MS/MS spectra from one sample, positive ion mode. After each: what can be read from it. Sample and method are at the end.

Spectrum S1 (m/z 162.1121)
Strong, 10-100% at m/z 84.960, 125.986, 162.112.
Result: The ion is C7H16NO3+. Some main peaks are unassigned, so the spectrum may be mixed. Eluted at 62 s.

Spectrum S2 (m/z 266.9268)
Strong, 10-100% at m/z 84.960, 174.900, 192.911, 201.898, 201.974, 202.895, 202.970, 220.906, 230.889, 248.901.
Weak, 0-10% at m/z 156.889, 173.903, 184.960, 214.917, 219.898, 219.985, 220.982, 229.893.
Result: Reads as inorganic or metal-containing ion. Eluted at 62 s.

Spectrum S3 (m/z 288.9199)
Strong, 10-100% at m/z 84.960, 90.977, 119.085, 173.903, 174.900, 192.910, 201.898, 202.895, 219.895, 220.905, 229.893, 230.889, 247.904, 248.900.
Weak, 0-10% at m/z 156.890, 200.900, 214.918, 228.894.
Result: Reads as inorganic or metal-containing ion. Eluted at 62 s.

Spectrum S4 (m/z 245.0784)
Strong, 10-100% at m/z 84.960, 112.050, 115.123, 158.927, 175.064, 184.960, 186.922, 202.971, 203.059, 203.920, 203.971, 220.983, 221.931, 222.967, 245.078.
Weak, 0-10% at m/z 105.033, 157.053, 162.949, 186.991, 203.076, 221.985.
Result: The ion is C12H14NaO4+. This ion alone may not settle the call. Some main peaks are unassigned, so the spectrum may be mixed. Eluted at 63 s.

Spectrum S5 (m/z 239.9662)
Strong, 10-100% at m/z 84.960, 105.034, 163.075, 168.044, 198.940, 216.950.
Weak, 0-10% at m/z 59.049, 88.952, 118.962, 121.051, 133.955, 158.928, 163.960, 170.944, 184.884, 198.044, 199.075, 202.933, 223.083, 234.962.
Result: Reads as inorganic or metal-containing ion. Eluted at 63 s.

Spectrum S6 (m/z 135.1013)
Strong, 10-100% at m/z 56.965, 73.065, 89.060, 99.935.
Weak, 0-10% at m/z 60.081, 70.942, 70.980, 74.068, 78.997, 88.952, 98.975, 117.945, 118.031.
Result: [M+H]+ of C6H14O3, probably 2-(2-Ethoxyethoxy)ethanol, CCOCCOCCO. Class: Organooxygen compounds. Eluted at 63 s.
Peaks:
89.060 = C4H9O2+ (C2H6O lost)
73.065 = C4H9O+ from *CCOCC
Chance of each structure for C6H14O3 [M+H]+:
0.76 2-(2-Ethoxyethoxy)ethanol, CCOCCOCCO
0.24 other

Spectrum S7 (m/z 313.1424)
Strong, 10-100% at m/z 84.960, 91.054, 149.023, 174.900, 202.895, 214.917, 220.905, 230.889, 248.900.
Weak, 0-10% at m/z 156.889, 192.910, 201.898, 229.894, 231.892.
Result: The ion is C19H21O4+. Some main peaks are unassigned, so the spectrum may be mixed. Eluted at 64 s.

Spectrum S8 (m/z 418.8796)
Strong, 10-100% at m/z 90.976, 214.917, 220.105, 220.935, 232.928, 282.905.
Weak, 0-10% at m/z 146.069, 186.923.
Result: Reads as inorganic or metal-containing ion. Eluted at 65 s.

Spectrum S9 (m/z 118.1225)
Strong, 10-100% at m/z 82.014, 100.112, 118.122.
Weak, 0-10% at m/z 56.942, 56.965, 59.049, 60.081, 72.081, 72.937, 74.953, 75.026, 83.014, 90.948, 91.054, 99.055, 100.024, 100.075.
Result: The ion is C6H16NO+. Eluted at 65 s.

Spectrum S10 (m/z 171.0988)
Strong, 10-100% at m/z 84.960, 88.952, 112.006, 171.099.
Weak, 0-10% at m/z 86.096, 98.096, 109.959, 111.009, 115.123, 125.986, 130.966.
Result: Low-mass fragments fit 98.096 C6H12N+. Eluted at 67 s.

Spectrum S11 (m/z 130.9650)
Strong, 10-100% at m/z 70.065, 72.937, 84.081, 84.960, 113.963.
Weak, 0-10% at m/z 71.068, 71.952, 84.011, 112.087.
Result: Precursor loses CH2O2 to 84.960. Eluted at 68 s.

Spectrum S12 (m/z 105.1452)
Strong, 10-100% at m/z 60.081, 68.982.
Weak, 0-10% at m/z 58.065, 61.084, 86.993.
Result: Not annotated. Eluted at 68 s.

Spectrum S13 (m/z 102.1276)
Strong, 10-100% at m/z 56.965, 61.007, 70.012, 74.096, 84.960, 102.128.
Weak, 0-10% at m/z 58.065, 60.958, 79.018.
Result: The ion is C6H16N+. Some main peaks are unassigned, so the spectrum may be mixed. Eluted at 68 s.

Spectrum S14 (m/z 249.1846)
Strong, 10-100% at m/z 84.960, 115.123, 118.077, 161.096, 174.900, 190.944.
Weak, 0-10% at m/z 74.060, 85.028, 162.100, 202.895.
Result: C16H25O2+; most likely C16H24O2 as [M+H]+. No structure assigned. Eluted at 69 s.
Peaks:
161.096 = C11H13O+ (C5H12O lost)
118.077 = C9H10+•
85.028 = C4H5O2+

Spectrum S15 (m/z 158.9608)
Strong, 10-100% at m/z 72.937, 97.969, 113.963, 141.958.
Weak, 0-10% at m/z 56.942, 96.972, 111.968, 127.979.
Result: Reads as inorganic or metal-containing ion. Eluted at 70 s.

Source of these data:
Organisms in the study include: Aspergillaceae sp., Meruliaceae sp.
Instrument: Q Exactive Plus
This injection: material: surface swab of wetted wood coupon (microbial growth); method: reverse phase LC-MS/MS, Q Exactive Plus; extract: ethanol swab extract
Data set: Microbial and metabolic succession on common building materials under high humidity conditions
Keywords: metabolomics, built environment, wood
